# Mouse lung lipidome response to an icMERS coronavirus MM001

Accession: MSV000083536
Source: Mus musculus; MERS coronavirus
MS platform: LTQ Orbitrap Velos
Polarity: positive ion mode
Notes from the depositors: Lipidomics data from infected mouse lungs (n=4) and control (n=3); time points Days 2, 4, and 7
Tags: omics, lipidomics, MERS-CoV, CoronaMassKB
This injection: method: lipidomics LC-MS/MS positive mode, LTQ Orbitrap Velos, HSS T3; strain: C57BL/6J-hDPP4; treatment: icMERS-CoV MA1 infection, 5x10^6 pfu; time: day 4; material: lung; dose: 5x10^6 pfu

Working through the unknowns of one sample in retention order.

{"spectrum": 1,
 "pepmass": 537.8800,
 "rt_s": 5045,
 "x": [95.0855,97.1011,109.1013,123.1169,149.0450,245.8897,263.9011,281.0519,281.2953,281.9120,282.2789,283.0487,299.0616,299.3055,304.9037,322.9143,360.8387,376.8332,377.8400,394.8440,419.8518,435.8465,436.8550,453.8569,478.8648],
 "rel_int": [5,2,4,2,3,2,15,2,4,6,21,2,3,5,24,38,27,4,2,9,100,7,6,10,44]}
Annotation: Likely inorganic or metal-containing ion. Estimated probability 0.80.

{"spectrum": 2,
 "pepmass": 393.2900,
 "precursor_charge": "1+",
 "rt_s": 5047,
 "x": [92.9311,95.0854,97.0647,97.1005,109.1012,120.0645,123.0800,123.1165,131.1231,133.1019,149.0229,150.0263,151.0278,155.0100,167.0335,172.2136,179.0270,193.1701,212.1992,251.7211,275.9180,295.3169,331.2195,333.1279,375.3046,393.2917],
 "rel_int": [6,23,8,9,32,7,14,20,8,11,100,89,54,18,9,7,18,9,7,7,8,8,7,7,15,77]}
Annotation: Fragments with one fitting formula: 133.1019 C10H13+, 123.1165 C9H15+, 120.0645 C4H10NO3+, 109.1012 C8H13+, 97.1005 C7H13+, 95.0854 C7H11+.

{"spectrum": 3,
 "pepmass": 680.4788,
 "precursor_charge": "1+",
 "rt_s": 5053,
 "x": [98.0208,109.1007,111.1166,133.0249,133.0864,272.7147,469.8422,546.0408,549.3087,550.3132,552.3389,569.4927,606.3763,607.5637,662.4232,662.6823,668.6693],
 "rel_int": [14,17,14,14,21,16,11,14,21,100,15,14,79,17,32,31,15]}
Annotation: Fragments with one fitting formula: 133.0864 C6H13O3+, 111.1166 C8H15+, 109.1007 C8H13+.

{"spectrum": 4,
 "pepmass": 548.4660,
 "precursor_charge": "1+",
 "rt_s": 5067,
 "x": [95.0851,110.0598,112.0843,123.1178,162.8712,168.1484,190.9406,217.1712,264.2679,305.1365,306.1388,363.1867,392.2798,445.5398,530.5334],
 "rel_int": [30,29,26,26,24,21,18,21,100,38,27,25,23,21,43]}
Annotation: Tentative composition C34H62NO4+.

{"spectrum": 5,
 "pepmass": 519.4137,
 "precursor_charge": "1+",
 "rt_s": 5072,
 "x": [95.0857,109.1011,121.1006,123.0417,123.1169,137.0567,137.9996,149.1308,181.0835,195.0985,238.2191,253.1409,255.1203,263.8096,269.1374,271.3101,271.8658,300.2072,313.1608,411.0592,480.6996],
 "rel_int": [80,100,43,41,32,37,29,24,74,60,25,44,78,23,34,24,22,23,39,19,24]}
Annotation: Fragments with one fitting formula: 123.1169 C9H15+, 109.1011 C8H13+, 95.0857 C7H11+.

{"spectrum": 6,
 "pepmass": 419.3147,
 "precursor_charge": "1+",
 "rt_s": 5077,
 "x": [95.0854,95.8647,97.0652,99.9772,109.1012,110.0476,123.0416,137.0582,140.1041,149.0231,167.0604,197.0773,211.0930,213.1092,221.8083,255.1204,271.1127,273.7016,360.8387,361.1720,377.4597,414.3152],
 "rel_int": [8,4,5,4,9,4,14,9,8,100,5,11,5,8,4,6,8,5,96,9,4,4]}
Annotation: Ion C26H43O4+, likely [M+H]+ of C26H42O4; structure open.

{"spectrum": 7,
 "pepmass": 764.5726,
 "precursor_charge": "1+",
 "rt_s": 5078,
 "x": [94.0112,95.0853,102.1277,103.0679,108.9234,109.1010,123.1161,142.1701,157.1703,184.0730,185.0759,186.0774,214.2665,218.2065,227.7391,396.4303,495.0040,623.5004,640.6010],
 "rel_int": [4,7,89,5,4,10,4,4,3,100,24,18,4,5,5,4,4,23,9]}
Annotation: Fragments with one fitting formula: 109.1010 C8H13+, 102.1277 C6H16N+, 95.0853 C7H11+.

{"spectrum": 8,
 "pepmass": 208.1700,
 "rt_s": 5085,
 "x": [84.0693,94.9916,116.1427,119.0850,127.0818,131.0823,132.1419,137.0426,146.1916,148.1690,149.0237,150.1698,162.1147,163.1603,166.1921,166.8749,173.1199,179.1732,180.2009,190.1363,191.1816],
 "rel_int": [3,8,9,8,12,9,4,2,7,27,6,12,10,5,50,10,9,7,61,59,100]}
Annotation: Tentative composition C13H22NO+. A better scan would help confirm this. Some main peaks are unassigned, so the spectrum may be mixed.
